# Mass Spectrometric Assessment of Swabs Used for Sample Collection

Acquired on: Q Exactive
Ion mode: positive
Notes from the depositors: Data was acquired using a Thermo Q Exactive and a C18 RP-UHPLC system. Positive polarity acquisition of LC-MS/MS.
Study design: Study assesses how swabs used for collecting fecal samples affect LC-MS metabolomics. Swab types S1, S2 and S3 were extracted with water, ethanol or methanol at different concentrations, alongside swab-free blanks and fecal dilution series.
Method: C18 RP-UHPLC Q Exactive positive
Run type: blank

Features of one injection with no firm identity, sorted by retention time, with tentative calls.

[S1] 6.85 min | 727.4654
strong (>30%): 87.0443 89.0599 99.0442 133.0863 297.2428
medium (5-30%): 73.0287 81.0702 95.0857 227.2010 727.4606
By mass alone: 99.0442 C5H7O2+, 95.0857 C7H11+, 89.0599 C4H9O2+, 87.0443 C4H7O2+, 81.0702 C6H9+, 73.0287 C3H5O2+. Ranked ion formulas (unconfirmed): C39H67O12+ 0.15. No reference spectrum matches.

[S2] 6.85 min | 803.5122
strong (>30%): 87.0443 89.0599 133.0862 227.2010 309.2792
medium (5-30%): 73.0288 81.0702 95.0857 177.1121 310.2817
By mass alone: 95.0857 C7H11+, 89.0599 C4H9O2+, 87.0443 C4H7O2+, 81.0702 C6H9+, 73.0288 C3H5O2+. Formula: undetermined. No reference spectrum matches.

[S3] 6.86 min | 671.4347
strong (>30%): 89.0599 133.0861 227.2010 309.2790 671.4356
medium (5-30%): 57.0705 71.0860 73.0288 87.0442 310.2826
By mass alone: 89.0599 C4H9O2+, 87.0442 C4H7O2+, 73.0288 C3H5O2+, 71.0860 C5H11+, 57.0705 C4H9+. Ranked ion formulas (unconfirmed): C36H63O11+ 0.36. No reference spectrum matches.

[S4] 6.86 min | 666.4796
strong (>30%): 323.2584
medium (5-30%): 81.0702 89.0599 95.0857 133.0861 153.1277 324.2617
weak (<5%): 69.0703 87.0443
Ranked ion formulas (unconfirmed): C34H68NO11+ 0.60. Top candidate: [M+NH4]+ of C34H64O11. Assuming C34H68NO11+: fragments: 323.2584 C20H35O3+, 153.1277 C10H17O+, 95.0857 C7H11+, 89.0599 C4H9O2+, 87.0443 C4H7O2+, 81.0702 C6H9+, 69.0703 C5H9+. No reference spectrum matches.

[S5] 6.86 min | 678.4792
strong (>30%): 89.0599 [C4H9O2+] 133.0861
medium (5-30%): 57.0704 [C4H9+] 71.0859 [C5H11+] 85.1014 [C6H13+] 87.0442 [C4H7O2+] 121.0649 [C8H9O+] 177.1125 247.2059 [C17H27O+] 291.2322 [C19H31O2+]
[M+NH4]+ of C35H64O11; a weak lead is CCCCCCCCCc1ccc(OCCOCCOCCOCCOCCOCCOCCOCCOCCOCCO)cc1 or something close to it.
Candidates for C35H64O11 [M+NH4]+, with the chance of each: CCCCCCCCCc1ccc(OCCOCCOCCOCCOCCOCCOCCOCCOCCOCCO)cc1: 0.17; CCCCCCC(C)(C)c1ccc(OCCOCCOCCOCCOCCOCCOCCOCCOCCOCCO)cc1: 0.14; CC(C)CC(C)CC(C)c1ccc(OCCOCCOCCOCCOCCOCCOCCOCCOCCOCCO)cc1: 0.06; something else: 0.63

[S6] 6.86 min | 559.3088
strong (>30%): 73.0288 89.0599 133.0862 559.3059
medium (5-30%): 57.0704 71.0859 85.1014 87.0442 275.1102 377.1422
By mass alone: 89.0599 C4H9O2+, 87.0442 C4H7O2+, 85.1014 C6H13+, 73.0288 C3H5O2+, 71.0859 C5H11+, 57.0704 C4H9+. Ranked ion formulas (unconfirmed): C26H48NaO11+ 0.13. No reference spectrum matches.

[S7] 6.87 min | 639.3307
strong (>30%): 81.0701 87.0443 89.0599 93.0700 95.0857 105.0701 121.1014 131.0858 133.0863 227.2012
By mass alone: 131.0858 C10H11+, 121.1014 C9H13+, 105.0701 C8H9+, 95.0857 C7H11+, 93.0700 C7H9+, 89.0599 C4H9O2+, 87.0443 C4H7O2+, 81.0701 C6H9+. Formula: undetermined. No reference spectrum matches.

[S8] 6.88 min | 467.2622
strong (>30%): 227.2010 [C14H27O2+] 228.2045 347.2200 [C19H32NaO4+] 407.2408 [C21H36NaO6+] 467.2611 [C23H40NaO8+ (precursor)]
medium (5-30%): 81.0702 [C6H9+] 89.0599 [C4H9O2+] 95.0857 [C7H11+] 135.1170 [C10H15+] 149.1328 [C11H17+]
Ion C23H40NaO8+, likely [M+Na]+ of C23H40O8; structure open. This scan alone may not settle the call.

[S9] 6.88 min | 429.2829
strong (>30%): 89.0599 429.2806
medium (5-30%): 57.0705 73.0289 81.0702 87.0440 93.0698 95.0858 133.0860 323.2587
By mass alone: 95.0858 C7H11+, 93.0698 C7H9+, 89.0599 C4H9O2+, 87.0440 C4H7O2+, 81.0702 C6H9+, 73.0289 C3H5O2+, 57.0705 C4H9+. Ranked ion formulas (unconfirmed): C23H41O7+ 0.30. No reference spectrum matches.

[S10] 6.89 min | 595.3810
strong (>30%): 89.0599 595.3835 [C31H56NaO9+ (precursor)]
medium (5-30%): 57.0705 [C4H9+] 71.0859 [C5H11+] 73.0288 [C3H5O2+] 85.1015 [C6H13+] 87.0443 [C4H7O2+] 133.0862 177.1126 227.2013 [C14H27O2+]
Ion C31H56NaO9+, likely [M+Na]+ of C31H56O9; structure open. This scan alone may not settle the call.
Candidates for C31H56O9 [M+Na]+, with the chance of each: CCCCCCC(C)(C)c1ccc(OCCOCCOCCOCCOCCOCCOCCOCCO)cc1: 0.18; CCCCCCCCCc1ccc(OCCOCCOCCOCCOCCOCCOCCOCCO)cc1: 0.06; something else: 0.76

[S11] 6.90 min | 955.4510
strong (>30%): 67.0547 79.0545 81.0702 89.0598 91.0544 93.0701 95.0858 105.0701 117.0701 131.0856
By mass alone: 131.0856 C10H11+, 117.0701 C9H9+, 105.0701 C8H9+, 95.0858 C7H11+, 93.0701 C7H9+, 91.0544 C7H7+, 89.0598 C4H9O2+, 81.0702 C6H9+, 79.0545 C6H7+, 67.0547 C5H7+. Formula: undetermined. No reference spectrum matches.

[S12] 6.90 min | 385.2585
strong (>30%): 67.0547 [C5H7+] 81.0702 [C6H9+] 93.0701 [C7H9+] 95.0857 [C7H11+] 107.0857 [C8H11+] 109.1014 [C8H13+] 121.1014 [C9H13+] 135.1170 [C10H15+] 149.1329 [C11H17+] 205.1954 [C15H25+]
Ion C21H37O6+, likely [M+H]+ of C21H36O6; structure open.

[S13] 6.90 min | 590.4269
strong (>30%): 89.0599 133.0862
medium (5-30%): 57.0705 [C4H9+] 71.0860 [C5H11+] 73.0288 [C3H5O2+] 85.1014 [C6H13+] 87.0443 [C4H7O2+] 121.0650 [C8H9O+] 177.1125 291.2320 [C19H31O2+]
[M+NH4]+ of C31H56O9; a weak lead is CCCCCCCCCc1ccc(OCCOCCOCCOCCOCCOCCOCCOCCO)cc1 or something close to it. Likely class: Phenol ethers.
Candidates for C31H56O9 [M+NH4]+, with the chance of each: CCCCCCCCCc1ccc(OCCOCCOCCOCCOCCOCCOCCOCCO)cc1: 0.42; CCCCCCC(C)(C)c1ccc(OCCOCCOCCOCCOCCOCCOCCOCCO)cc1: 0.07; CCC(C)CCC(CC)c1ccc(OCCOCCOCCOCCOCCOCCOCCOCCO)cc1: 0.03; something else: 0.48

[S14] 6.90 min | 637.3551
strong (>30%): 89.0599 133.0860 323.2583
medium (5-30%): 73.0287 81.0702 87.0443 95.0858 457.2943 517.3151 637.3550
Precursor loses C6H12O6 to 457.2943. By mass alone: 95.0858 C7H11+, 89.0599 C4H9O2+, 87.0443 C4H7O2+, 81.0702 C6H9+, 73.0287 C3H5O2+. Ranked ion formulas (unconfirmed): C32H54NaO11+ 0.26. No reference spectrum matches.

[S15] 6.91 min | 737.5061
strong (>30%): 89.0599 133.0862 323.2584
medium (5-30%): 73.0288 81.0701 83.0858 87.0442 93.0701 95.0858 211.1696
By mass alone: 95.0858 C7H11+, 93.0701 C7H9+, 89.0599 C4H9O2+, 87.0442 C4H7O2+, 83.0858 C6H11+, 81.0701 C6H9+, 73.0288 C3H5O2+. Ranked ion formulas (unconfirmed): C38H73O13+ 0.19; C39H69N4O9+ 0.18. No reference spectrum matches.
